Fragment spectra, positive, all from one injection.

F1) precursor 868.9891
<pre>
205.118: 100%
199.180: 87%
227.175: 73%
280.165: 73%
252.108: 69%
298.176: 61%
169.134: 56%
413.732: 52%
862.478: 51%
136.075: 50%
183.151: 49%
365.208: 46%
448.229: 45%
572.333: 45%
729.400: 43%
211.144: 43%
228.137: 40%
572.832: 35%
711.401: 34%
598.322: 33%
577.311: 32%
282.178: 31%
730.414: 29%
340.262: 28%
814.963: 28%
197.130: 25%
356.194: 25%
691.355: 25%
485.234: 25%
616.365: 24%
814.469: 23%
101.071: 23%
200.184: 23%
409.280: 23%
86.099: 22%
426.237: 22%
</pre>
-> Fragments with one fitting formula: 169.134 C9H17N2O+, 101.071 C4H9N2O+. No formula scored well. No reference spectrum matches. Retention 4.3 min.

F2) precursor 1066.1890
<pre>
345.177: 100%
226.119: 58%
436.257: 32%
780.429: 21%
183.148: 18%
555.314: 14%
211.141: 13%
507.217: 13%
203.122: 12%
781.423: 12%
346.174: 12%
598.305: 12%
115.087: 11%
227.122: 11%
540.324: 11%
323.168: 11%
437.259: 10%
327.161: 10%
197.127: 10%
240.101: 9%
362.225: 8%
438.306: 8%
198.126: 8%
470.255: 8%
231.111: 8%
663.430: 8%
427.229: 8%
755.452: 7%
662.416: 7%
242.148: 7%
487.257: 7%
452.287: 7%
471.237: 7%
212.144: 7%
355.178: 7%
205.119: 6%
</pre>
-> Fragments with one fitting formula: 115.087 C5H11N2O+. No formula scored well. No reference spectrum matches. Retention 5.1 min.

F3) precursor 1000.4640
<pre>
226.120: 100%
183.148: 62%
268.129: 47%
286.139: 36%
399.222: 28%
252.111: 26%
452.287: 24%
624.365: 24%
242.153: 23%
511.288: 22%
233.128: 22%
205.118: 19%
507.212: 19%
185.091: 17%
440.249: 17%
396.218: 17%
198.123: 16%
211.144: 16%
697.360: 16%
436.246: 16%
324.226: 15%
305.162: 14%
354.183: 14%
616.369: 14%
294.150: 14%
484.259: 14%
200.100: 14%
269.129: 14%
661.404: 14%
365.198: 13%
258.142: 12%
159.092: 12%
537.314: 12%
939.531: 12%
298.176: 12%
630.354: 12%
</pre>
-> Fragments with one fitting formula: 159.092 C10H11N2+. No formula scored well. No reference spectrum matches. Retention 5.3 min.

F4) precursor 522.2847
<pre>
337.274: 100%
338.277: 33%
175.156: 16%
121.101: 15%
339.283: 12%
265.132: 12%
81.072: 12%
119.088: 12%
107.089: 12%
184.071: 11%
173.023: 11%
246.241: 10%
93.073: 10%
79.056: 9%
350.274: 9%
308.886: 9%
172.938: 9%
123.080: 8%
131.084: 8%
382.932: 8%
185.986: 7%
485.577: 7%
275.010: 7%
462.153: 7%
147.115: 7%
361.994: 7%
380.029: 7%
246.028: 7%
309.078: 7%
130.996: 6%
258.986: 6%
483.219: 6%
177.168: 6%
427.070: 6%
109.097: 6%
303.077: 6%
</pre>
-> Likely the lipid LPS 18:2 (C24H44NO9P, [M+H]+). A better scan would help confirm this. Retention 6.2 min.
Peak formulas, by exact mass: 337.274 C21H37O3+ | 265.132 C14H19NO4+• | 246.241 C14H32NO2+ | 123.080 C8H11O+ | 121.101 C9H13+

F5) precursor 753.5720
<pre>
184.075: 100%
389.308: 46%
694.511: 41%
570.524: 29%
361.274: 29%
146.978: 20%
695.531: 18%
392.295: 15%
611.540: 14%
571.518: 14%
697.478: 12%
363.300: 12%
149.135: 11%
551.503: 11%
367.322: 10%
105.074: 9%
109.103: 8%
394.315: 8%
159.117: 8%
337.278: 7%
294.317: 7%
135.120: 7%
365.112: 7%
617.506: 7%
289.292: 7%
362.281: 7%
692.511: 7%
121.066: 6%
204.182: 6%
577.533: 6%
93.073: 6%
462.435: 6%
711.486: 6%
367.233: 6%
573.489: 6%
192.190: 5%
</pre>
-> Fragments with one fitting formula: 159.117 C12H15+, 121.066 C8H9O+. No formula scored well. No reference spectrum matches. Retention 9.1 min.

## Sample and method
Organism or sample type: Homo sapiens
Instrument: maXis
Study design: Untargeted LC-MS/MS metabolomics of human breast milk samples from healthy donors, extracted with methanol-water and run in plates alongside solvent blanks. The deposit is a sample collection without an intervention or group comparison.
Run details: material: breast milk; clinical group: healthy; method: positive ESI, C18 RP-UPLC, maXis Impact, 5 uL injection; extract: methanol-water (4:1)
